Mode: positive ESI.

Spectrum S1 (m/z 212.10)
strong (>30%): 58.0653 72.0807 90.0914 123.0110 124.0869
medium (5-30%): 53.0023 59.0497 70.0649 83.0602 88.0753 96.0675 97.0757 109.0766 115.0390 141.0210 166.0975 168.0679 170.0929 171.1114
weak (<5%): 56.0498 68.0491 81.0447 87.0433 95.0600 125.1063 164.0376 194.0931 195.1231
Small ions: 115.0390 C5H7O3+, 97.0757 C5H9N2+, 90.0914 C4H12NO+, 88.0753 C4H10NO+, 83.0602 C4H7N2+, 72.0807 C4H10N+, 70.0649 C4H8N+, 58.0653 C3H8N+. No formula scored well. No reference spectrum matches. It comes off at 376 s.

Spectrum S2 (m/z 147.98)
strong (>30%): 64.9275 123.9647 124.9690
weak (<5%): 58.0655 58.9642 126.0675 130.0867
Reads as inorganic or metal-containing ion. (p = 0.80). It comes off at 372 s.

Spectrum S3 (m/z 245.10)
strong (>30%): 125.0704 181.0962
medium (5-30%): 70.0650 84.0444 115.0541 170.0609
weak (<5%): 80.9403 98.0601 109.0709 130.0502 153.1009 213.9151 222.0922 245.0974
Small ions: 125.0704 C6H9N2O+, 115.0541 C9H7+, 84.0444 C4H6NO+, 70.0650 C4H8N+. Often a marker: 70.0650 (proline immonium); isomers are possible. No formula scored well. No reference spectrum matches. It comes off at 368 s.

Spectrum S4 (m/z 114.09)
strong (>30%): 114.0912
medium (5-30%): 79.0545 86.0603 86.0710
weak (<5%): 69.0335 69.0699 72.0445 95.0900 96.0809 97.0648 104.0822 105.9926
Small ions: 97.0648 C6H9O+, 96.0809 C6H10N+, 86.0710 C3H8N3+, 86.0603 C4H8NO+, 72.0445 C3H6NO+, 69.0699 C5H9+, 69.0335 C4H5O+. No formula scored well. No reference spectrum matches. It comes off at 370 s.

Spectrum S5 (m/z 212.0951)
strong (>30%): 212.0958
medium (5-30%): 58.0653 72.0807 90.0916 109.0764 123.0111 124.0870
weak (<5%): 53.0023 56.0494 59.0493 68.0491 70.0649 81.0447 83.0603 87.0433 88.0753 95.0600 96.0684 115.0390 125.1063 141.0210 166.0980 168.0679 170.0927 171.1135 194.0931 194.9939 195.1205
Small ions: 124.0870 C6H10N3+, 109.0764 C6H9N2+, 90.0916 C4H12NO+, 88.0753 C4H10NO+, 83.0603 C4H7N2+, 72.0807 C4H10N+, 70.0649 C4H8N+, 59.0493 C3H7O+, 58.0653 C3H8N+, 56.0494 C3H6N+. No formula scored well. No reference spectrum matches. It comes off at 376 s.

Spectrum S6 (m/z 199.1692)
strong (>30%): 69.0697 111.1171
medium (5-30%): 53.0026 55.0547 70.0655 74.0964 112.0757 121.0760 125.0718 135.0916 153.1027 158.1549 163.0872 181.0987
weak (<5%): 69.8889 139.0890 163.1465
Small ions: 111.1171 C8H15+, 69.0697 C5H9+, 55.0547 C4H7+. No formula scored well. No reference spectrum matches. It comes off at 371 s.

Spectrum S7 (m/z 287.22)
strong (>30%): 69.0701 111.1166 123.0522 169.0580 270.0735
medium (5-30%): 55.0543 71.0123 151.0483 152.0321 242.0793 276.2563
Small ions: 111.1166 C8H15+, 71.0123 C3H3O2+, 69.0701 C5H9+, 55.0543 C4H7+. No formula scored well. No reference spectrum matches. It comes off at 372 s.

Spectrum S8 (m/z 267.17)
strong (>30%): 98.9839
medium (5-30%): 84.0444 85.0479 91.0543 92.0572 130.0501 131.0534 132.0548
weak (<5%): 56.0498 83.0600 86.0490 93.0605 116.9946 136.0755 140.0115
Small ions: 130.0501 C5H8NO3+, 91.0543 C7H7+, 84.0444 C4H6NO+. Often a marker: 84.0444 (glutamate or glutamine fragment); isomers are possible. No formula scored well. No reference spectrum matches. It comes off at 370 s.

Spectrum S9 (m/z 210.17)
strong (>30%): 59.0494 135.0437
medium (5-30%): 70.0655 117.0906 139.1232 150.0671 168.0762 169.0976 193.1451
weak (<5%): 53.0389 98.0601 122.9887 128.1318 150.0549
Small ions: 139.1232 C8H15N2+. No formula scored well. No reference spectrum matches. It comes off at 373 s.

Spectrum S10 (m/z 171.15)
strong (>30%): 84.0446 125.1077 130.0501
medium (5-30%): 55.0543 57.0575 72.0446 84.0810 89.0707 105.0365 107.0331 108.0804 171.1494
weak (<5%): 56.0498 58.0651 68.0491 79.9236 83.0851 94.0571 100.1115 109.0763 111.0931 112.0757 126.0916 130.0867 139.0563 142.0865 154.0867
Small ions: 125.1077 C7H13N2+, 89.0707 C3H9N2O+, 84.0810 C5H10N+, 84.0446 C4H6NO+, 72.0446 C3H6NO+, 55.0543 C4H7+. Often a marker: 84.0446 (glutamate or glutamine fragment); isomers are possible. No formula scored well. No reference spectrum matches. It comes off at 373 s.

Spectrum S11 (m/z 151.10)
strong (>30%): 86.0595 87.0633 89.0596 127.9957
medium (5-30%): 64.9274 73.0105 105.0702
Small ions: 105.0702 C8H9+. No formula scored well. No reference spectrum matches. It comes off at 374 s.

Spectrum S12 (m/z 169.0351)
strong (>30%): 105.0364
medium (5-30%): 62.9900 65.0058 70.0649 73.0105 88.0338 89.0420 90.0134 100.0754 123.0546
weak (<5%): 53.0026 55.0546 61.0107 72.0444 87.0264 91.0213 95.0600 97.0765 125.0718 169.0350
No formula scored well. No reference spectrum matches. It comes off at 377 s.

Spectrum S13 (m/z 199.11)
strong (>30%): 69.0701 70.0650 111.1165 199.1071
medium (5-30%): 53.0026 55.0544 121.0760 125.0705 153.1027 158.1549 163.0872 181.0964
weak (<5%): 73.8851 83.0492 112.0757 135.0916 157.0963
Small ions: 111.1165 C8H15+, 69.0701 C5H9+, 55.0544 C4H7+. No formula scored well. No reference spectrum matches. It comes off at 372 s.

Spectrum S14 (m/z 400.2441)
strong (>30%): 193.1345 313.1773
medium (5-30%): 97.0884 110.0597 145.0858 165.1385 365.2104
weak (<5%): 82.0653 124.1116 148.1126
Small ions: 165.1385 C10H17N2+, 145.0858 C7H13O3+, 110.0597 C6H8NO+. No formula scored well. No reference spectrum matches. It comes off at 370 s.

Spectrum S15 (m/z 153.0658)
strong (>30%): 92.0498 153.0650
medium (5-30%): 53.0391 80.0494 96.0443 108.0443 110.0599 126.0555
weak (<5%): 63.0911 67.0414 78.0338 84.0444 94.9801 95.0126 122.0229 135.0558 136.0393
Small ions: 110.0599 C6H8NO+, 108.0443 C6H6NO+, 96.0443 C5H6NO+, 95.0126 C5H3O2+, 92.0498 C6H6N+, 80.0494 C5H6N+. No formula scored well. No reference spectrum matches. It comes off at 372 s.

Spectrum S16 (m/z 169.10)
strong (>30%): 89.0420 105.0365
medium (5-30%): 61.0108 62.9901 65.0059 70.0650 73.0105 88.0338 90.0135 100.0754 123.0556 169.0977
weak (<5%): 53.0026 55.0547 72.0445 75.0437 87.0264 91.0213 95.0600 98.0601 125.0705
No formula scored well. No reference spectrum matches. It comes off at 365 s.

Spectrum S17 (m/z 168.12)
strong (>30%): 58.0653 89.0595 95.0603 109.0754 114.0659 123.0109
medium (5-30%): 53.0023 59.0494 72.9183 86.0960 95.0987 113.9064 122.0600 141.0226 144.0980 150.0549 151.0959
No formula scored well. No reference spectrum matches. It comes off at 377 s.

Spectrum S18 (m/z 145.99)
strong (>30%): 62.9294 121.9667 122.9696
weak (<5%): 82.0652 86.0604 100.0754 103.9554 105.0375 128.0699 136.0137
Reads as inorganic or metal-containing ion. (p = 0.80). It comes off at 371 s.

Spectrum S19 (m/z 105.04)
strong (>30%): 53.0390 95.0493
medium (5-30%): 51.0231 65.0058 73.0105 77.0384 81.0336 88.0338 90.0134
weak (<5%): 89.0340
No formula scored well. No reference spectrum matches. It comes off at 371 s.

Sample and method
Species: Homo sapiens
MS platform: Q Exactive
Preparation in this study: Urine (5 uL) extracted in chloroform/methanol/water (1:3:1) at 4 C, centrifuged; pHILIC (ZIC-pHILIC) LC, Q Exactive Orbitrap, positive mode Top5/Top10 MS/MS.
Run details: smoking: NonSmoker; extract: chloroform/methanol/water (1:3:1); clinical group: resistant hypertension patients; method: pHILIC, Q Exactive, positive mode MS/MS; material: urine
Project: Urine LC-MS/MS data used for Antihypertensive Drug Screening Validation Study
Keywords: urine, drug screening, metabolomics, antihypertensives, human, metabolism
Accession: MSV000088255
